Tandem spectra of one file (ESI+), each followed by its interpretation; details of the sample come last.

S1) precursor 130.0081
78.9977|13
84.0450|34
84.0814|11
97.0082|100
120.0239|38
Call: Probably not a sample metabolite as such: aluminium adduct ion, AlC3H5NO3+. Confidence 0.52. Retention 470 s.

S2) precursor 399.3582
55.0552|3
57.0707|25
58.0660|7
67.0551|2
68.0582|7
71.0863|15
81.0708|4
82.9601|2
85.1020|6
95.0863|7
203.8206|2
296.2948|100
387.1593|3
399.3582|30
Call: Fragment formulas: 95.0863 C7H11+, 85.1020 C6H13+, 71.0863 C5H11+, 58.0660 C3H8N+, 57.0707 C4H9+. The ion is C23H47N2O3+. Retention 634 s.

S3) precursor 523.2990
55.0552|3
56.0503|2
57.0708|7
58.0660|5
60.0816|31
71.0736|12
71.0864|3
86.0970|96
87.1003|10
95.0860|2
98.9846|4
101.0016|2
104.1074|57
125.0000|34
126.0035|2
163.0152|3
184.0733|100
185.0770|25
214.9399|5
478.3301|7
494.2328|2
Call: Ranked ion formulas (unconfirmed): C25H44N2NaO8+ (score 0.19, explains 79%). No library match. Retention 658 s.

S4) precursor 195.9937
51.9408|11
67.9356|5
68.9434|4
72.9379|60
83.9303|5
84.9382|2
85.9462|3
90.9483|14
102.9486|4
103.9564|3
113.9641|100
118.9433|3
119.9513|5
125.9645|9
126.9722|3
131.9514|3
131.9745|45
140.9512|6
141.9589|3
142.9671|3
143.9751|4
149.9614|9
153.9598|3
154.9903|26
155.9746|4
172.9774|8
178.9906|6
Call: Reads as inorganic or metal-containing ion. Confidence 0.80. Retention 641 s.

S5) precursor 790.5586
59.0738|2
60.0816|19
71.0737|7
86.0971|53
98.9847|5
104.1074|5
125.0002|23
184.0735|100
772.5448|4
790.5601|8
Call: Peaks explained: 184.0735 C5H15NO4P+, 125.0002 C2H6O4P+, 104.1074 C5H14NO+, 98.9847 H4O4P+, 86.0971 C5H12N+, 60.0816 C3H10N+. A weak lead: PC 34:2;O2, C42H80NO10P, [M+H]+. Confidence 0.64. Retention 585 s.

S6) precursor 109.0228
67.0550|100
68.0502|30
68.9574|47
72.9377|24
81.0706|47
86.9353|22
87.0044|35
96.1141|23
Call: No formula scored well. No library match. Retention 469 s.

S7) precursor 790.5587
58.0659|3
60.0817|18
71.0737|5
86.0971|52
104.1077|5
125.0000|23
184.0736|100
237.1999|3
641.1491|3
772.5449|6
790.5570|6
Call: Fragments: 184.0736 C5H15NO4P+, 125.0000 C2H6O4P+, 86.0971 C5H12N+, 60.0817 C3H10N+. A weak lead: PC 34:2;O2, C42H80NO10P, [M+H]+. Confidence 0.64. Retention 529 s.

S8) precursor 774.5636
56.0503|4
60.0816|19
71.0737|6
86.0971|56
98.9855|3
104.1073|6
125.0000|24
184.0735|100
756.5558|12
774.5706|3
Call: Losses from the precursor: H2O to 756.5558. Main product ions: 184.0735 C5H15NO4P+, 125.0000 C2H6O4P+, 86.0971 C5H12N+. Ion C42H81NO9P+, likely [M+H]+ of C42H80NO9P; structure open. Likely class: Glycerophospholipids. Confidence 0.87. Retention 592 s.

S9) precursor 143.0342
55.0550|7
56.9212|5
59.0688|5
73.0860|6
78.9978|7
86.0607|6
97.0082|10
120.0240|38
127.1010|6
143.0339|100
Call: No formula scored well. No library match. Retention 464 s.

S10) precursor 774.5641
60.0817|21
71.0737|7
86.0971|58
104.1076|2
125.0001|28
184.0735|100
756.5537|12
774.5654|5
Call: Main product ions: 184.0735 C5H15NO4P+, 125.0001 C2H6O4P+, 86.0971 C5H12N+, 60.0817 C3H10N+. Ion C42H81NO9P+, likely [M+H]+ of C42H80NO9P; structure open. Confidence 0.86. Retention 644 s.

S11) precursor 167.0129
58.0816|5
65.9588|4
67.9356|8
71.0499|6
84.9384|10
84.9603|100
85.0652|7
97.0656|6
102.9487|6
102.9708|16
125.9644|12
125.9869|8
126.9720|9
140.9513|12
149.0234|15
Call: Reads as inorganic or metal-containing ion. Confidence 0.80. Retention 641 s.

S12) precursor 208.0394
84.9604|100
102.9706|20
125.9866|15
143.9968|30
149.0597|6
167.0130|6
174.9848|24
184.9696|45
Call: Probably not a sample metabolite as such: calcium adduct ion, CaC7H10N3O2+. Confidence 0.66. Retention 481 s.

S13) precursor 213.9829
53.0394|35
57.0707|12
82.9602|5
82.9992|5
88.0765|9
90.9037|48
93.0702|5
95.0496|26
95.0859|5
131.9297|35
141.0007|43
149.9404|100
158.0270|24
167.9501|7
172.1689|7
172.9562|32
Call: No formula scored well. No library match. Retention 499 s.

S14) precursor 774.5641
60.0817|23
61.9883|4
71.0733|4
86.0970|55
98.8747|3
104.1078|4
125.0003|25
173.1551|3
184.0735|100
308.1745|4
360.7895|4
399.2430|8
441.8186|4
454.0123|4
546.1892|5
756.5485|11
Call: Assigned ions: 184.0735 C5H15NO4P+, 125.0003 C2H6O4P+, 86.0970 C5H12N+, 60.0817 C3H10N+. Ion C42H81NO9P+, likely [M+H]+ of C42H80NO9P; structure open. Confidence 0.85. Retention 515 s.

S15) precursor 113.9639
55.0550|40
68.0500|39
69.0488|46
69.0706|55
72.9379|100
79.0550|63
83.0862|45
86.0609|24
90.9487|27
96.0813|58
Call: Probably not a sample metabolite as such: iron adduct ion, FeC2H4NO+. Confidence 0.97. Retention 602 s.

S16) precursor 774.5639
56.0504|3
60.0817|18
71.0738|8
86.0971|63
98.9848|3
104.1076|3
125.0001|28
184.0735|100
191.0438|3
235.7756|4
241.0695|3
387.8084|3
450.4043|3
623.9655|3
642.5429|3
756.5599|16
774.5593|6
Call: Main product ions: 184.0735 C5H15NO4P+, 125.0001 C2H6O4P+, 86.0971 C5H12N+, 60.0817 C3H10N+. Ion C42H81NO9P+, likely [M+H]+ of C42H80NO9P; structure open. Likely class: Glycerophospholipids. Confidence 0.86. Retention 565 s.

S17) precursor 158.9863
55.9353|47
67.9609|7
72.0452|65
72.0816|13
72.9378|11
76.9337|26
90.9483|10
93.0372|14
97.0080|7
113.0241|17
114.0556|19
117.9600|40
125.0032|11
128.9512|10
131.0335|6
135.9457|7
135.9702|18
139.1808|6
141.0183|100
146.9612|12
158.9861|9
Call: No formula scored well. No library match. Retention 567 s.

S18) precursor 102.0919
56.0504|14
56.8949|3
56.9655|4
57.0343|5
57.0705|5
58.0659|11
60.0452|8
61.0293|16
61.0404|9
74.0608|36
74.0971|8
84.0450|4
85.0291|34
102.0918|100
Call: Losses from the precursor: CO to 74.0971, C2H4 to 74.0608, C3H6 to 60.0452, C2H6O to 56.0504. Fragments: 74.0608 C3H8NO+, 56.0504 C3H6N+. Tentative composition C5H12NO+. Confidence 0.87. Retention 487 s.

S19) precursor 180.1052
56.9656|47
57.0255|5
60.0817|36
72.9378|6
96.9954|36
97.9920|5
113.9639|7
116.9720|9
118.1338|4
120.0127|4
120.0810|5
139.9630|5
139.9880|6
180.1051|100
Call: No formula scored well. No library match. Retention 496 s.

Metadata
MS platform: Q Exactive
Preparation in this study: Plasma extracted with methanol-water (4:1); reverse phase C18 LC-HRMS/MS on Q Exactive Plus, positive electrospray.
Method: C18 positive, Q Exactive Plus
Run type: pooled QC
Data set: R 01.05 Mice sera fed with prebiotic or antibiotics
Keywords: C57Bl/6, Mice, plasma
Accession: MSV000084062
